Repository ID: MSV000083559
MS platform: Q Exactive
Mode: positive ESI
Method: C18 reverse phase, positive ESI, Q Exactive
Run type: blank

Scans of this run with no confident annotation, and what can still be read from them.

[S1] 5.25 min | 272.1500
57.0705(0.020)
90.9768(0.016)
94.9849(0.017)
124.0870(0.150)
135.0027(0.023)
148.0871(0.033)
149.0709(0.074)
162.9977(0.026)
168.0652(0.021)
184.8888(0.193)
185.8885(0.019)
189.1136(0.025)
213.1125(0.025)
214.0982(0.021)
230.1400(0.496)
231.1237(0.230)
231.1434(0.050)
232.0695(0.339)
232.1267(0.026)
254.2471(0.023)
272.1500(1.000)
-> Ion formula probably C14H18N5O+. Another ion of the same compound would help confirm this.
Fragment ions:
272.1500 C14H18N5O+ (precursor)
231.1237 C12H15N4O+ loss of C2H3N
230.1400 C12H16N5+ loss of C2H2O
214.0982 C12H12N3O+ loss of C2H6N2
189.1136 C10H13N4+ loss of C4H5NO
149.0709 C8H9N2O+ loss of C6H9N3
148.0871 C8H10N3+ loss of C6H8N2O
124.0870 C6H10N3+ loss of C8H8N2O
57.0705 C4H9+

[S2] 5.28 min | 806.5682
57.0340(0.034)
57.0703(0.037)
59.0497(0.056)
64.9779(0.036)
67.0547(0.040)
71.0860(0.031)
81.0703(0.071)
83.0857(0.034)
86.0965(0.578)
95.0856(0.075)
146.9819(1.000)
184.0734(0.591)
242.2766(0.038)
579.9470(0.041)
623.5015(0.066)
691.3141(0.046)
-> Ion formula probably C44H82NNaO8P+.
Fragment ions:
146.9819 C2H5NaO4P+
95.0856 C7H11+
86.0965 C5H12N+
81.0703 C6H9+
59.0497 C3H7O+

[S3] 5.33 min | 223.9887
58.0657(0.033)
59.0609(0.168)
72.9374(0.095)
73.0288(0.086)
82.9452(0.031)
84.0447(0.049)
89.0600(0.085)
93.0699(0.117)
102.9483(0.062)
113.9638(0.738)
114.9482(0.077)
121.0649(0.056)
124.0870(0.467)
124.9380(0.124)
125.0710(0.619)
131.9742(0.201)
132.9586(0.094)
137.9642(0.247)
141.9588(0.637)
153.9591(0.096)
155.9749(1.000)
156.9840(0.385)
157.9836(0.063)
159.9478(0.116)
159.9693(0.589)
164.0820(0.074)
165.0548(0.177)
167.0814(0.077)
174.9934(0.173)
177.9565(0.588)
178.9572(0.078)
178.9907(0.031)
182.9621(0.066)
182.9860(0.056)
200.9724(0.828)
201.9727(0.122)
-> Likely inorganic or metal-containing ion.

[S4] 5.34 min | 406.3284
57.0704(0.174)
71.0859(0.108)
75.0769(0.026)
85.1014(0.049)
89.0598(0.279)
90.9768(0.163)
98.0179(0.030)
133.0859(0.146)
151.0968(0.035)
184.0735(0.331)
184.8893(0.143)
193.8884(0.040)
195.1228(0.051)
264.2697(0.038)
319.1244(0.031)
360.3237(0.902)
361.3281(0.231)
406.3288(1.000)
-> Precursor loses CH2O2 to 360.3237. By mass alone: 89.0598 C4H9O2+, 85.1014 C6H13+, 71.0859 C5H11+, 57.0704 C4H9+.

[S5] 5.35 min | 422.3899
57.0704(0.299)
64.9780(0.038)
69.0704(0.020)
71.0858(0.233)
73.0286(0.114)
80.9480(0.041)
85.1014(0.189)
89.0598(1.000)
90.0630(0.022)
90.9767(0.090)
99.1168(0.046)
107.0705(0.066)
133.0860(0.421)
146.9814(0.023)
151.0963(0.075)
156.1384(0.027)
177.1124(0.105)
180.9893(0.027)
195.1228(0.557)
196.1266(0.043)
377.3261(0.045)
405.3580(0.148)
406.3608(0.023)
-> By mass alone: 107.0705 C4H11O3+, 89.0598 C4H9O2+, 85.1014 C6H13+, 73.0286 C3H5O2+, 71.0858 C5H11+, 57.0704 C4H9+.

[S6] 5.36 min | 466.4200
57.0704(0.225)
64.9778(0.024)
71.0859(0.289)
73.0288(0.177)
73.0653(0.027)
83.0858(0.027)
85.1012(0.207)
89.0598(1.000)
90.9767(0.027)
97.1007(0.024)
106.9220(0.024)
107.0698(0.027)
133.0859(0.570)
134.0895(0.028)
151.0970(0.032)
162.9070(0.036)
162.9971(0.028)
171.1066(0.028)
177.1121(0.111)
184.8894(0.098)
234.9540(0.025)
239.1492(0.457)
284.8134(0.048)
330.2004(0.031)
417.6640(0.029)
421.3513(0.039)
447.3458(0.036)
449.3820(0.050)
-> By mass alone: 89.0598 C4H9O2+, 85.1012 C6H13+, 73.0288 C3H5O2+, 71.0859 C5H11+, 57.0704 C4H9+.

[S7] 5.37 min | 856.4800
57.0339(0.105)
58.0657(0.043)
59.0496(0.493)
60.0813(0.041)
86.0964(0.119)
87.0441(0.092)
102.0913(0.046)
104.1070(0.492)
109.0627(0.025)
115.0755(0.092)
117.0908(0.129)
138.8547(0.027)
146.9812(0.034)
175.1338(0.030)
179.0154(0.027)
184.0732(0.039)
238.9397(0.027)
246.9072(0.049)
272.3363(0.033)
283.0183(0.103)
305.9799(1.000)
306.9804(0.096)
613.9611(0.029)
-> By mass alone: 104.1070 C5H14NO+, 87.0441 C4H7O2+, 86.0964 C5H12N+, 59.0496 C3H7O+, 57.0339 C3H5O+.

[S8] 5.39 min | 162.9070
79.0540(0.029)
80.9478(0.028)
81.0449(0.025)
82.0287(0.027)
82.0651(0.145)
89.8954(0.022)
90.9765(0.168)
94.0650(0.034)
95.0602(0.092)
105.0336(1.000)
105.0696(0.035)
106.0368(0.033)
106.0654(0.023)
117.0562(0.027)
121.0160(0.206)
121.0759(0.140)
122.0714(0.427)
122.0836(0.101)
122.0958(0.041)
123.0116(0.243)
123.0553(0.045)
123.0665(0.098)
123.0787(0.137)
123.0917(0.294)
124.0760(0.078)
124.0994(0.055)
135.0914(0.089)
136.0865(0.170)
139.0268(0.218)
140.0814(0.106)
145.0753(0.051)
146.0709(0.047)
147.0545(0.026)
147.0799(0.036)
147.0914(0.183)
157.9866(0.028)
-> No confident match or formula.

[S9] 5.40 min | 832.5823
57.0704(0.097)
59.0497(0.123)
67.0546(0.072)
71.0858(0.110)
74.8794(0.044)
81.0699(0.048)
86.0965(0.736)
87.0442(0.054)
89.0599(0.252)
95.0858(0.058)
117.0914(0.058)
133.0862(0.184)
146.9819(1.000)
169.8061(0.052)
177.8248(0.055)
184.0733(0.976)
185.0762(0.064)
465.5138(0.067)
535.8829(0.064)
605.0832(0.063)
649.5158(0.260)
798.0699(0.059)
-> Ion formula probably C48H83NO8P+. Likely class: Glycerophospholipids. This scan alone may not settle the call.
Fragment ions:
649.5158 C36H74O7P+ loss of C12H9NO
184.0733 C5H15NO4P+
117.0914 C6H13O2+
95.0858 C7H11+
87.0442 C4H7O2+
86.0965 C5H12N+
81.0699 C6H9+
71.0858 C5H11+
67.0546 C5H7+
59.0497 C3H7O+
57.0704 C4H9+

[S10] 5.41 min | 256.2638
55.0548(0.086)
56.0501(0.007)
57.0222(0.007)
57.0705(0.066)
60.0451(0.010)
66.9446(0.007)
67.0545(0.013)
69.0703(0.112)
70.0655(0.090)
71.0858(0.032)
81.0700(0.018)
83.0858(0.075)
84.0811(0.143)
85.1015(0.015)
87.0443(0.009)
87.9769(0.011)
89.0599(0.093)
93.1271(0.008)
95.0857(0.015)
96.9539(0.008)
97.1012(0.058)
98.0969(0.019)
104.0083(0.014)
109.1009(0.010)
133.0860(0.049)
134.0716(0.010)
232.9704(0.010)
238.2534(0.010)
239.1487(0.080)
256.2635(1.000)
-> C16H34NO+; most likely C16H33NO as [M+H]+. No structure assigned.
Fragment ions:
256.2635 C16H34NO+ (precursor)
238.2534 C16H32N+ loss of H2O
109.1009 C8H13+ loss of C8H21NO
98.0969 C6H12N+ loss of C10H22O
97.1012 C7H13+ loss of C9H21NO
95.0857 C7H11+ loss of C9H23NO
85.1015 C6H13+ loss of C10H21NO
84.0811 C5H10N+ loss of C11H24O
83.0858 C6H11+ loss of C10H23NO
81.0700 C6H9+ loss of C10H25NO
71.0858 C5H11+ loss of C11H23NO
70.0655 C4H8N+ loss of C12H26O
69.0703 C5H9+ loss of C11H25NO
67.0545 C5H7+ loss of C11H27NO
60.0451 C2H6NO+ loss of C14H28
57.0705 C4H9+ loss of C12H25NO
56.0501 C3H6N+
55.0548 C4H7+

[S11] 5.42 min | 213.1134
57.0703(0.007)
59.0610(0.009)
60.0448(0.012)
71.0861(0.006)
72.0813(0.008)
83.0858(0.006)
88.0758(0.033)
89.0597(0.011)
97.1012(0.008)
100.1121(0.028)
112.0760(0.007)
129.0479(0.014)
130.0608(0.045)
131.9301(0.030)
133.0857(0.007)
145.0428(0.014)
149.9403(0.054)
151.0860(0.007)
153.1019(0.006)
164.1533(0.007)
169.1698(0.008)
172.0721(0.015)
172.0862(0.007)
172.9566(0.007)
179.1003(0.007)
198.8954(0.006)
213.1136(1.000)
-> Ion formula probably C12H13N4+. Another ion of the same compound would help confirm this.

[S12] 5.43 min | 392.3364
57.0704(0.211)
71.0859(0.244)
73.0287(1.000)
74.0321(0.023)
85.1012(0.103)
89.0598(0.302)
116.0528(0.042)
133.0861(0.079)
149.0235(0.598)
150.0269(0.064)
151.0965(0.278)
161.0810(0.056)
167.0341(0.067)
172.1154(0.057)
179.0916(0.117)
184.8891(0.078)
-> C21H46NO5+; most likely C21H42O5 as [M+NH4]+. No structure assigned.
Ranked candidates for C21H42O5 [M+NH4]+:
0.17 CCCCCCCCCCCCCCOCCOCCOCCOC=O (in silico)
0.83 something else
Fragment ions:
179.0916 C7H15O5+
161.0810 C7H13O4+
151.0965 C6H15O4+
85.1012 C6H13+
73.0287 C3H5O2+
71.0859 C5H11+
57.0704 C4H9+

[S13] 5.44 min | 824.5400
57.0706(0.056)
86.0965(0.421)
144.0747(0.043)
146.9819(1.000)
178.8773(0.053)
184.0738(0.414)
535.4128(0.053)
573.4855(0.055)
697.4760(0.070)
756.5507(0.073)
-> By mass alone: 86.0965 C5H12N+, 57.0706 C4H9+.

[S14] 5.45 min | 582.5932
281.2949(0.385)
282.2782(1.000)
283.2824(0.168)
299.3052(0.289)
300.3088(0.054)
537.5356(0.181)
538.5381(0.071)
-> Tentatively N-[2-(hexadecanoylamino)ethyl]octadecanamide, CCCCCCCCCCCCCCCCCC(=O)NCCNC(=O)CCCCCCCCCCCCCCC or a related isomer (C36H72N2O2, [M+NH4]+).
Ranked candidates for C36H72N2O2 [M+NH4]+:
0.50 N-[2-(hexadecanoylamino)ethyl]octadecanamide, CCCCCCCCCCCCCCCCCC(=O)NCCNC(=O)CCCCCCCCCCCCCCC
0.50 something else
Fragment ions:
537.5356 C34H69N2O2+ loss of C2H7N
299.3052 C18H39N2O+
282.2782 C18H36NO+
281.2949 C18H37N2+

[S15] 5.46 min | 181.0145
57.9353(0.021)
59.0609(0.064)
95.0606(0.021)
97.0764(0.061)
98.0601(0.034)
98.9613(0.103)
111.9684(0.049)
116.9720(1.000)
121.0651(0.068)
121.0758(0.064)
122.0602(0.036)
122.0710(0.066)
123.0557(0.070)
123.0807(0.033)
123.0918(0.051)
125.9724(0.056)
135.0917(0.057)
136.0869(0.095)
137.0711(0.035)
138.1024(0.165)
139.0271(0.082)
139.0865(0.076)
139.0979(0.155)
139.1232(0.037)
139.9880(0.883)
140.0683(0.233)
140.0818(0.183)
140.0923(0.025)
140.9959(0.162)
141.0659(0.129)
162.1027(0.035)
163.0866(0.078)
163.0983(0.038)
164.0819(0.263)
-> Reads as nickel adduct ion (NiC6H9N3+).

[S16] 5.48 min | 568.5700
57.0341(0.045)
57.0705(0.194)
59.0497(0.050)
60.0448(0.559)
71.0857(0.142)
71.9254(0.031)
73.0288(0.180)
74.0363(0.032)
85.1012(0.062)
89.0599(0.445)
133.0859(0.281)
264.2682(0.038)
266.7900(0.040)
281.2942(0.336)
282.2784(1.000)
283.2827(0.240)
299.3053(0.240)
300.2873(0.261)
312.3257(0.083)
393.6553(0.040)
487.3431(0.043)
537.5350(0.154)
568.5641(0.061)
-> By mass alone: 89.0599 C4H9O2+, 85.1012 C6H13+, 73.0288 C3H5O2+, 71.0857 C5H11+, 60.0448 C2H6NO+, 57.0705 C4H9+.
